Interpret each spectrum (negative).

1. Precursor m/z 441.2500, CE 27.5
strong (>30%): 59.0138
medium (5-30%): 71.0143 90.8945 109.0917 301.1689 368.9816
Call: Assigned ions: 71.0143 C3H3O2-, 59.0138 C2H3O2-. Tentative composition C23H37O8-.

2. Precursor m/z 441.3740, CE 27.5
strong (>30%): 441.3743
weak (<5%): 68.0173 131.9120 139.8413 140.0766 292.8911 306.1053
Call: Tentative composition C30H49O2-.

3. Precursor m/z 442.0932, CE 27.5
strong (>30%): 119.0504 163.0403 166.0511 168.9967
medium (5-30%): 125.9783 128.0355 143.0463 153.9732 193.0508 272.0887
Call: Fragments with one fitting formula: 143.0463 C5H7N2O3-, 128.0355 C5H6NO3-. Ranked ion formulas (unconfirmed): C17H20N3O9S- (100% of fragment height). The first would be C17H21N3O9S as [M-H]-. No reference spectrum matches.

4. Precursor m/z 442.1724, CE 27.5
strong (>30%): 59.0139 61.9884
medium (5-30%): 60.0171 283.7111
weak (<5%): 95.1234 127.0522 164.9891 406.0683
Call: Tentative composition C20H28NO10-.

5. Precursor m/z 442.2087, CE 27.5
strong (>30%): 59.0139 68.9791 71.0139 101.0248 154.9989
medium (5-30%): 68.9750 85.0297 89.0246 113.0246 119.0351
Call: Fragments: 101.0248 C4H5O3-, 71.0139 C3H3O2-, 59.0139 C2H3O2-. Tentative composition C21H32NO9-.

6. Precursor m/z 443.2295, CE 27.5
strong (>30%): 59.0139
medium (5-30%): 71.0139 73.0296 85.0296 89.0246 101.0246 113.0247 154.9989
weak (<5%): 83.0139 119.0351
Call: Tentative composition C22H35O9-.

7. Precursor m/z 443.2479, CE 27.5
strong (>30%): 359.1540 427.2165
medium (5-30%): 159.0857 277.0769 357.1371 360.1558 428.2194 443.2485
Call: Ranked ion formulas (unconfirmed): C23H39O6S- (55% of fragment height). The first would be C23H40O6S as [M-H]-. If C23H39O6S-: main product ions: 427.2165 C22H35O6S-, 359.1540 C17H27O6S-, 159.0857 C8H15OS-. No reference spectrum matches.

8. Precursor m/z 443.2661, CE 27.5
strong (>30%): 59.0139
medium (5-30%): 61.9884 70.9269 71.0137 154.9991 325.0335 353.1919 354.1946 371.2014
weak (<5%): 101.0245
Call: Fragments with one fitting formula: 71.0137 C3H3O2-, 59.0139 C2H3O2-. Ranked ion formulas (unconfirmed): C24H35N4O4- (68% of fragment height). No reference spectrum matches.

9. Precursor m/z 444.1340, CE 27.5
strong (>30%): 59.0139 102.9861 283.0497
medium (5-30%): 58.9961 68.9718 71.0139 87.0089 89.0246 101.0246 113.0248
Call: Fragment formulas: 283.0497 C9H15O8S-, 102.9861 C3H3O2S-, 71.0139 C3H3O2-, 59.0139 C2H3O2-. Tentative composition C19H26NO9S-.

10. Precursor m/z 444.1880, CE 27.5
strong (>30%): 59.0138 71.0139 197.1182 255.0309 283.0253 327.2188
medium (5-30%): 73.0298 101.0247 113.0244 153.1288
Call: Fragments with one fitting formula: 153.1288 C10H17O-, 113.0244 C5H5O3-, 101.0247 C4H5O3-, 71.0139 C3H3O2-, 59.0138 C2H3O2-. No confident formula. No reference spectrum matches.

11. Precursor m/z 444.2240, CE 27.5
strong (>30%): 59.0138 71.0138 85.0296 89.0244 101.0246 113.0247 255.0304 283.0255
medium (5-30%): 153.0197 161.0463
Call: Fragment formulas: 101.0246 C4H5O3-, 89.0244 C3H5O3-, 71.0138 C3H3O2-, 59.0138 C2H3O2-. Tentative composition C21H34NO9-.

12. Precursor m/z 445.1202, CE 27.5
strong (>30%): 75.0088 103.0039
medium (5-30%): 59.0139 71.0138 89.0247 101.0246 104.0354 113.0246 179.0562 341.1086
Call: Fragments with one fitting formula: 104.0354 C3H6NO3-, 103.0039 C3H3O4-, 89.0247 C3H5O3-, 75.0088 C2H3O3-, 59.0139 C2H3O2-. No confident formula. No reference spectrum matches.

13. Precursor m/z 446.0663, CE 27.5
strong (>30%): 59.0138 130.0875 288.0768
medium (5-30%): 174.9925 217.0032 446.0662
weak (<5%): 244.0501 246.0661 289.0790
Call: Ranked ion formulas (unconfirmed): C19H16N3O8S- (84% of fragment height). The first would be C19H17N3O8S as [M-H]-. If C19H16N3O8S-: peaks explained: 174.9925 C2H7O7S-, 59.0138 C2H3O2-. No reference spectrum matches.

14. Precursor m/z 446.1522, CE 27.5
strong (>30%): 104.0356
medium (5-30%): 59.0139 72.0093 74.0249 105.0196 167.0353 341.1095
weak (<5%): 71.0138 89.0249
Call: Peaks explained: 105.0196 C3H5O4-, 104.0356 C3H6NO3-, 74.0249 C2H4NO2-, 72.0093 C2H2NO2-. Tentative composition C15H28NO14-.

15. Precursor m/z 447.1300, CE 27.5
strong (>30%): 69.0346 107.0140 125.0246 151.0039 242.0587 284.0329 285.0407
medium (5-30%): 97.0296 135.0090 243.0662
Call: Main product ions: 285.0407 C15H9O6-, 243.0662 C14H11O4-, 125.0246 C6H5O3-, 97.0296 C5H5O2-, 69.0346 C4H5O-. [M-H]- of C22H24O10; a weak lead is CC(=O)OC1C(Oc2ccc(O)cc2C(=O)OCc2ccccc2)OC(CO)C(O)C1O or something close to it.

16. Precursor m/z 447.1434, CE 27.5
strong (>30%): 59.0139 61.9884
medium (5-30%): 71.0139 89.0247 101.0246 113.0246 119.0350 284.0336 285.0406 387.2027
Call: Fragments with one fitting formula: 113.0246 C5H5O3-, 101.0246 C4H5O3-, 89.0247 C3H5O3-, 71.0139 C3H3O2-, 59.0139 C2H3O2-. Ranked ion formulas (unconfirmed): C18H27N2O9S- (90% of fragment height). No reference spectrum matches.

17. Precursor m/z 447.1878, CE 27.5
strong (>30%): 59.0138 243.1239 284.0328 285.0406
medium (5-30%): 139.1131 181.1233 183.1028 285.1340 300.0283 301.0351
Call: Peaks explained: 243.1239 C12H19O5-, 59.0138 C2H3O2-. Likely formula C20H32O11 ([M-H]-, ion C20H31O11-).

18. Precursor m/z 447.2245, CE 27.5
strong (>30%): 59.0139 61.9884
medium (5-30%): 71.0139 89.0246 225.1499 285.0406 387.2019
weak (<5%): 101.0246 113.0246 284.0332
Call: Fragments: 225.1499 C13H21O3-, 101.0246 C4H5O3-, 89.0246 C3H5O3-, 71.0139 C3H3O2-, 59.0139 C2H3O2-. The ion is C21H35O10-. Some main peaks are unassigned, so the spectrum may be mixed.

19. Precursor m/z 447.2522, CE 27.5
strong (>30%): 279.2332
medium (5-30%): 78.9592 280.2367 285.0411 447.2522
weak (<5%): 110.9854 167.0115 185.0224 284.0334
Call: Main product ions: 279.2332 C18H31O2-, 110.9854 CH4O4P-, 78.9592 O3P-. [M-H]- of C22H41O7P; a weak lead is CCCCCC=CCC=CCCCCCCCC(=O)OCC(O)COP(=O)(O)OC or something close to it. Class: Glycerophospholipids.
Chance of each structure for C22H41O7P [M-H]-: CCCCCC=CCC=CCCCCCCCC(=O)OCC(O)COP(=O)(O)OC (0.55); CCCCCC=CCC=CCCCCCCCC(=O)OC(CO)COP(=O)(O)OC (in silico) (0.06); none of these (0.39)

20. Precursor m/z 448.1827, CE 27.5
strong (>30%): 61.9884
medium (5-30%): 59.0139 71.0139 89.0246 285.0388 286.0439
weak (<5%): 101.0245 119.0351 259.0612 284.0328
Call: Fragments with one fitting formula: 89.0246 C3H5O3-, 71.0139 C3H3O2-, 59.0139 C2H3O2-. No confident formula. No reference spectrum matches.

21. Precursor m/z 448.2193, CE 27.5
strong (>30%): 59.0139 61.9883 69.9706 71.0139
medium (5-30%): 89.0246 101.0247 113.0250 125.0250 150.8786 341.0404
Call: Fragment formulas: 125.0250 C6H5O3-, 71.0139 C3H3O2-, 59.0139 C2H3O2-. Tentative composition C20H34NO10-.

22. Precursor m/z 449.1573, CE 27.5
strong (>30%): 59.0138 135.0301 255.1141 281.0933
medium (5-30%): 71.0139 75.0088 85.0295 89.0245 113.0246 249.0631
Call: Fragments with one fitting formula: 113.0246 C5H5O3-, 85.0295 C4H5O2-, 75.0088 C2H3O3-, 71.0139 C3H3O2-, 59.0138 C2H3O2-. No confident formula. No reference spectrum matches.

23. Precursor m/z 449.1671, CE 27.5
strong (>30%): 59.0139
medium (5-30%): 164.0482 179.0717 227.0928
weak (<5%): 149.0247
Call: Fragments: 179.0717 C10H11O3-, 59.0139 C2H3O2-. Tentative composition C19H29O12-.

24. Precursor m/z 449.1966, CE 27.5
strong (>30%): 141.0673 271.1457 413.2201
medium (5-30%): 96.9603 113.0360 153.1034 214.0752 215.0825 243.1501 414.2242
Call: Losses from the precursor: HCl to 413.2201. Peaks explained: 413.2201 C22H29N4O4-, 271.1457 C16H19N2O2-, 141.0673 C6H9N2O2-. Tentative composition C22H30ClN4O4-.

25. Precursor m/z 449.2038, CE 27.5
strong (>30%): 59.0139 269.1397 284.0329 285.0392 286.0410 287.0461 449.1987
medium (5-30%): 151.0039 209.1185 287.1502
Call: Losses from the precursor: C6H12O6 to 269.1397. Tentative composition C20H33O11-. This spectrum alone may not be enough to confirm it.

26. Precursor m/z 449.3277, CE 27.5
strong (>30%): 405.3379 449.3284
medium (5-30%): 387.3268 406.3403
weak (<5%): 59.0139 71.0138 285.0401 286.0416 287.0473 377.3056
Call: Losses from the precursor: CO2 to 405.3379. Ranked ion formulas (unconfirmed): C27H45O5- (40% of fragment height). The first would be C27H46O5 as [M-H]-. If C27H45O5-: peaks explained: 405.3379 C26H45O3-, 387.3268 C26H43O2-. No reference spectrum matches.

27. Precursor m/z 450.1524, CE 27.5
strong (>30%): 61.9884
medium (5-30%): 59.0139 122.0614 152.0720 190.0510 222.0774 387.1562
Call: Ranked ion formulas (unconfirmed): C20H24N3O9- (89% of fragment height). If C20H24N3O9-: fragments: 190.0510 C10H8NO3-, 152.0720 C8H10NO2-. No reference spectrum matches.

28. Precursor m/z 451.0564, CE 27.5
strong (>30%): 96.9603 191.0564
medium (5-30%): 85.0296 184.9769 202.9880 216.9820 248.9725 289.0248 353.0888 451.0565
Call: Fragments with one fitting formula: 85.0296 C4H5O2-. Ranked ion formulas (unconfirmed): C17H15N4O9S- (86% of fragment height). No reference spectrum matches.

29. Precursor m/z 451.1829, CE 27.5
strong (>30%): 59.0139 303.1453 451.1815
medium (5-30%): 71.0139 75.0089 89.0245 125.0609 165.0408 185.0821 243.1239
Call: Main product ions: 303.1453 C14H23O7-, 125.0609 C7H9O2-, 59.0139 C2H3O2-. Likely formula C19H32O12 ([M-H]-, ion C19H31O12-).

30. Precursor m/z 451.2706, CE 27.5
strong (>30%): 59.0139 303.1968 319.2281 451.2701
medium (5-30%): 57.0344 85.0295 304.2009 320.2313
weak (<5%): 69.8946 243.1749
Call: Losses from the precursor: C5H8O4 to 319.2281. Main product ions: 319.2281 C20H31O3-, 303.1968 C19H27O3-. Tentative composition C25H39O7-.

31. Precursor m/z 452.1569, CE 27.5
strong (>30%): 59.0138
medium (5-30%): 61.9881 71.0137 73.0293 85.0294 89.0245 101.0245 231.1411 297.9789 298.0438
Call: Main product ions: 101.0245 C4H5O3-, 73.0293 C3H5O2-, 71.0137 C3H3O2-, 59.0138 C2H3O2-. Tentative composition C21H26NO10-.

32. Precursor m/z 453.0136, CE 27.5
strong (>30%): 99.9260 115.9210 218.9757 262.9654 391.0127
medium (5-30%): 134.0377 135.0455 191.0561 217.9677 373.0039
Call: Reads as inorganic or metal-containing ion.

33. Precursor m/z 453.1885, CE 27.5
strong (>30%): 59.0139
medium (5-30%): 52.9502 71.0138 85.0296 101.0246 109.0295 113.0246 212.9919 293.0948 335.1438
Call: Fragments with one fitting formula: 113.0246 C5H5O3-, 101.0246 C4H5O3-, 85.0296 C4H5O2-, 71.0138 C3H3O2-, 59.0139 C2H3O2-. Ranked ion formulas (unconfirmed): C21H29N2O9- (67% of fragment height). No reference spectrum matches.

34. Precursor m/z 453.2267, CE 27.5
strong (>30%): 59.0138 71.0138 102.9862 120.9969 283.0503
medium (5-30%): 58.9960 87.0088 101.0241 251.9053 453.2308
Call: Fragments with one fitting formula: 101.0241 C4H5O3-, 87.0088 C3H3O3-, 71.0138 C3H3O2-, 59.0138 C2H3O2-. No confident formula. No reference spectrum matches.

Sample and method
Species named by the depositors: Platycodon grandiflorus
Mass spectrometer: Q Exactive
Study: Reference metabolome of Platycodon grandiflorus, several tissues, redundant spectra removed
